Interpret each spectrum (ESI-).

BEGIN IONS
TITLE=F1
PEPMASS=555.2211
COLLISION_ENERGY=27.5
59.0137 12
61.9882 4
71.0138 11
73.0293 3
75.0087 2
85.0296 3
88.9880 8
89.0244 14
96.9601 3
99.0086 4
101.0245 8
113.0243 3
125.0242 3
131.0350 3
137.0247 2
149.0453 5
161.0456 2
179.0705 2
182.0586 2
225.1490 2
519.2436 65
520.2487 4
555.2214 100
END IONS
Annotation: C24H40ClO12-; most likely C24H40O12 as [M+Cl]-. No structure assigned.

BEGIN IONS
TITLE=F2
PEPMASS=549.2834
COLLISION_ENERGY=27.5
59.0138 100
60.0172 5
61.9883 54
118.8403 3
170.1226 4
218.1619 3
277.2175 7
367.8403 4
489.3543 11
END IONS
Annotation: By mass alone: 59.0138 C2H3O2-.

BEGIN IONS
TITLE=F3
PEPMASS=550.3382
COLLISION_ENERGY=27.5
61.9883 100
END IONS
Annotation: Best ion formula, uncertain: C30H48NO8-. Estimated probability 0.60.

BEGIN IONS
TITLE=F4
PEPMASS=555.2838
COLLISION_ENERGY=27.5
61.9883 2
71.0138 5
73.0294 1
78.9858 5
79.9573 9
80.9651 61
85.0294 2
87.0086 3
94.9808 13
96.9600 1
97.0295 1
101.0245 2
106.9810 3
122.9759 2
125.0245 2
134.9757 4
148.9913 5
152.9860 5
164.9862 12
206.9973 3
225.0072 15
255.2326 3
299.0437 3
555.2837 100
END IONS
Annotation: Tentatively the lipid SQMG 16:0 (C25H48O11S, [M-H]-). Estimated probability 0.62.
Peak formulas, by exact mass: 71.0138 C3H3O2- | 78.9858 CH3O2S- | 80.9651 HO3S- | 85.0294 C4H5O2- | 87.0086 C3H3O3- | 94.9808 CH3O3S- | 106.9810 C2H3O3S- | 134.9757 C3H3O4S- | 148.9913 C4H5O4S- | 152.9860 C3H5O5S- | 164.9862 C4H5O5S- | 206.9973 C6H7O6S- | 225.0072 C6H9O7S- | 255.2326 C16H31O2- | 299.0437 C9H15O9S- | 555.2837 precursor

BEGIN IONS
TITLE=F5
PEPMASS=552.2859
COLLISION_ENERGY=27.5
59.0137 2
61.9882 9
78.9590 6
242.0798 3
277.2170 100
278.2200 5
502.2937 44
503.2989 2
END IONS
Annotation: Tentatively the lipid LPC 18:3 (C26H48NO7P, [M+Cl]-). Estimated probability 0.60.
Peak formulas, by exact mass: 277.2170 C18H29O2-

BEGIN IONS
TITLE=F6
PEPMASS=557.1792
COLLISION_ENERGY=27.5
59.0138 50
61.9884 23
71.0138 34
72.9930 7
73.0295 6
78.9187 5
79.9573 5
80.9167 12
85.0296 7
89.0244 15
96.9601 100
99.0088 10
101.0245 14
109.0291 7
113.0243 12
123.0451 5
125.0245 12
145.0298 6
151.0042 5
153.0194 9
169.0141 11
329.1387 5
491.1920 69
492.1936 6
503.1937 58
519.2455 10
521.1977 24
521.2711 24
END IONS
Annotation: Best ion formula, uncertain: C26H34ClO11-. Estimated probability 0.84.
Peak formulas, by exact mass: 59.0138 C2H3O2- | 71.0138 C3H3O2- | 72.9930 C2HO3- | 73.0295 C3H5O2- | 85.0296 C4H5O2- | 89.0244 C3H5O3- | 99.0088 C4H3O3- | 101.0245 C4H5O3- | 109.0291 C6H5O2- | 113.0243 C5H5O3- | 123.0451 C7H7O2- | 125.0245 C6H5O3- | 145.0298 C9H5O2- | 153.0194 C7H5O4- | 169.0141 C7H5O5- | 329.1387 C13H26ClO7- | 491.1920 C25H31O10- (CH3ClO lost) | 503.1937 C26H31O10- (H3ClO lost)

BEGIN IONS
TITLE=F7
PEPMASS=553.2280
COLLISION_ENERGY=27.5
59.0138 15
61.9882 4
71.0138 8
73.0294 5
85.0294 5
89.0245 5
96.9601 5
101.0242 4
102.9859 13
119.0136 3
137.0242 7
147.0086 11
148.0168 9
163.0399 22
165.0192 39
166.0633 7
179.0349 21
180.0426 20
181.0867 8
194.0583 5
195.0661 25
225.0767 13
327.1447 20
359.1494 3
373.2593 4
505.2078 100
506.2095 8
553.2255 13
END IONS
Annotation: Best ion formula, uncertain: C27H37O12-. Estimated probability 0.60.
Peak formulas, by exact mass: 59.0138 C2H3O2- | 71.0138 C3H3O2- | 73.0294 C3H5O2- | 85.0294 C4H5O2- | 89.0245 C3H5O3- | 137.0242 C7H5O3- | 163.0399 C9H7O3- | 165.0192 C8H5O4- | 179.0349 C9H7O4- | 180.0426 C9H8O4-• | 181.0867 C10H13O3- | 195.0661 C10H11O4- | 225.0767 C11H13O5- | 327.1447 C16H23O7- | 505.2078 C26H33O10- (CH4O2 lost) | 553.2255 precursor
Possible structures for C27H38O12 [M-H]- (probability): Ssioriside, COc1cc(CC(CO)C(COC2OCC(O)C(O)C2O)Cc2cc(OC)c(O)c(OC)c2)cc(OC)c1O: 0.10 | none of these: 0.90

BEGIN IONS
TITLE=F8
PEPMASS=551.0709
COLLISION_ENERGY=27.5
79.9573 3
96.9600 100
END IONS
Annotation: Reads as inorganic or metal-containing ion. Estimated probability 0.65.

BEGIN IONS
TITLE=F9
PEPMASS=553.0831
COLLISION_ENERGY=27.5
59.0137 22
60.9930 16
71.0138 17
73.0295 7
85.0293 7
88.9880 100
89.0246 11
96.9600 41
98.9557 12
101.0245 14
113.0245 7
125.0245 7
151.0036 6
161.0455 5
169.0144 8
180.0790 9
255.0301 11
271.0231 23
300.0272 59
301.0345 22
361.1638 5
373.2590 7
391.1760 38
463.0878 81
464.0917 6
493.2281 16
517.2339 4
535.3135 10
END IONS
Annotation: Best ion formula, uncertain: C23H21O16-. Estimated probability 0.73.
Peak formulas, by exact mass: 59.0137 C2H3O2- | 60.9930 CHO3- | 71.0138 C3H3O2- | 73.0295 C3H5O2- | 85.0293 C4H5O2- | 88.9880 C2HO4- | 89.0246 C3H5O3- | 101.0245 C4H5O3- | 113.0245 C5H5O3- | 125.0245 C6H5O3- | 161.0455 C6H9O5- | 169.0144 C7H5O5- | 300.0272 C15H8O7-• | 463.0878 C21H19O12- (C2H2O4 lost)

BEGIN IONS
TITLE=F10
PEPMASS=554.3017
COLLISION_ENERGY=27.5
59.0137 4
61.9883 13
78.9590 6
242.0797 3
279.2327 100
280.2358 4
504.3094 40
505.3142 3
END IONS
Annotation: Best ion formula, uncertain: C26H50ClNO7P-. Class: Glycerophospholipids. Estimated probability 0.86.
Peak formulas, by exact mass: 279.2327 C18H31O2-

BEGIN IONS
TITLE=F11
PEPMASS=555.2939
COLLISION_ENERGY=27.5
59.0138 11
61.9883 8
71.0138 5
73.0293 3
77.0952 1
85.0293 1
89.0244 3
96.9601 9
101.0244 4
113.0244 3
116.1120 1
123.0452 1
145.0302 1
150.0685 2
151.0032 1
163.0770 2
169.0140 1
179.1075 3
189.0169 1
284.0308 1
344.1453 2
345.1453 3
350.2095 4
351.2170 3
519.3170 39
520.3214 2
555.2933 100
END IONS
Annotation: Losses from the precursor: HCl to 519.3170. By mass alone: 113.0244 C5H5O3-, 101.0244 C4H5O3-, 89.0244 C3H5O3-, 73.0293 C3H5O2-, 71.0138 C3H3O2-, 59.0138 C2H3O2-.

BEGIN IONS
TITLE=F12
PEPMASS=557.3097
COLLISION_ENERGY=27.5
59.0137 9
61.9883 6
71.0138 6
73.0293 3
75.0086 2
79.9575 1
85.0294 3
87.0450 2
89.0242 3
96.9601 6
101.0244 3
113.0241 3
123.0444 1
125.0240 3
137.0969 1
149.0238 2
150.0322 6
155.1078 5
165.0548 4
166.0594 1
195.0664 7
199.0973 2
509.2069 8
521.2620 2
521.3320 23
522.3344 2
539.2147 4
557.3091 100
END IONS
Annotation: By mass alone: 155.1078 C9H15O2-, 113.0241 C5H5O3-, 101.0244 C4H5O3-, 89.0242 C3H5O3-, 87.0450 C4H7O2-, 85.0294 C4H5O2-, 75.0086 C2H3O3-, 73.0293 C3H5O2-, 71.0138 C3H3O2-, 59.0137 C2H3O2-.

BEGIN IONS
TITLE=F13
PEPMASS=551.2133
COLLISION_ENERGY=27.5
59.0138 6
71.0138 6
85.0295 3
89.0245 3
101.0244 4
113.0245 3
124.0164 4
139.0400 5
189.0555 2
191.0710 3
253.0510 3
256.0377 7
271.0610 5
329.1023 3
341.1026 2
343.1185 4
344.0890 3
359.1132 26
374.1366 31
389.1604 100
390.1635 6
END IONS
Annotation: [M-H]- of C27H36O12; a weak lead is COc1cc(C2c3c(cc(OC)c(O)c3OC)CC(CO)C2COC2OC(CO)C(O)C(O)C2O)ccc1O or something close to it. Class: Lignan glycosides. Estimated probability 0.51.
Peak formulas, by exact mass: 59.0138 C2H3O2- | 71.0138 C3H3O2- | 139.0400 C7H7O3- | 271.0610 C15H11O5- | 359.1132 C19H19O7- | 374.1366 C20H22O7-• | 389.1604 C21H25O7-

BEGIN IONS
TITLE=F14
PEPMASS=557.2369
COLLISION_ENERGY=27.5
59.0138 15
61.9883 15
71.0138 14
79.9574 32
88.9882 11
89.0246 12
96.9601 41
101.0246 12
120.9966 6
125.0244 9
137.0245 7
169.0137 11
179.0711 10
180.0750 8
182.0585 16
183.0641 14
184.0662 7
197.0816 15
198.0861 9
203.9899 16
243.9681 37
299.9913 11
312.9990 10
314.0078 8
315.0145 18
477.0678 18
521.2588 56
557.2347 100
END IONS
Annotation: By mass alone: 125.0244 C6H5O3-, 101.0246 C4H5O3-, 89.0246 C3H5O3-, 71.0138 C3H3O2-, 59.0138 C2H3O2-.

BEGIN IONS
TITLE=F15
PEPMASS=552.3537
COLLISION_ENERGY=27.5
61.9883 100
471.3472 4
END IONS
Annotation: Best ion formula, uncertain: C30H50NO8-. Estimated probability 0.81.

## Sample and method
Organism listed for the study: Camellia sinensis
MS platform: Q Exactive
Project: Reference metabolome of Camellia sinensis, several tissues, redundant spectra removed
